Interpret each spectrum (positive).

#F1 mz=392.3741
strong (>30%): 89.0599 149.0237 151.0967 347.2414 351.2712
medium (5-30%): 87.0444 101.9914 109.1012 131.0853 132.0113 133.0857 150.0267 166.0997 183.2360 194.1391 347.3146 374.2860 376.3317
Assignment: C22H50NO4+; most likely C22H46O4 as [M+NH4]+. No structure assigned. Retention 11.5 min.

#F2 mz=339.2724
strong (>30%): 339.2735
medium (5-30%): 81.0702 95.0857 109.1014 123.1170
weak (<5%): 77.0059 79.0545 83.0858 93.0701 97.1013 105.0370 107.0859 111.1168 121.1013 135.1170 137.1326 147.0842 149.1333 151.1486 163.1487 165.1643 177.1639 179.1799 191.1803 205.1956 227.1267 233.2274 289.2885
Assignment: Ranked ion formulas (unconfirmed): C21H39OS+, score 0.71. Assuming C21H39OS+: peaks explained: 289.2885 C21H37+, 233.2274 C17H29+, 205.1956 C15H25+, 191.1803 C14H23+, 179.1799 C13H23+, 177.1639 C13H21+, 165.1643 C12H21+, 163.1487 C12H19+, 151.1486 C11H19+, 149.1333 C11H17+, 147.0842 C7H15OS+, 137.1326 C10H17+, 135.1170 C10H15+, 123.1170 C9H15+, 121.1013 C9H13+, 111.1168 C8H15+, 109.1014 C8H13+, 107.0859 C8H11+, 105.0370 C4H9OS+, 97.1013 C7H13+, 95.0857 C7H11+, 93.0701 C7H9+, 83.0858 C6H11+, 81.0702 C6H9+, 79.0545 C6H7+, 77.0059 C2H5OS+. Retention 11.5 min.

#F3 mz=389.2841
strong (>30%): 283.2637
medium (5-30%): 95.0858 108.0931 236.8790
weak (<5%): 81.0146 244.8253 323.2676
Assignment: Ion formula probably C28H37O+. Another ion of the same compound would help confirm this. Much of the strong signal is not assigned to this ion. Retention 11.5 min.

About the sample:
Source given for the study: environmental samples
Mass spectrometer: Q Exactive
Study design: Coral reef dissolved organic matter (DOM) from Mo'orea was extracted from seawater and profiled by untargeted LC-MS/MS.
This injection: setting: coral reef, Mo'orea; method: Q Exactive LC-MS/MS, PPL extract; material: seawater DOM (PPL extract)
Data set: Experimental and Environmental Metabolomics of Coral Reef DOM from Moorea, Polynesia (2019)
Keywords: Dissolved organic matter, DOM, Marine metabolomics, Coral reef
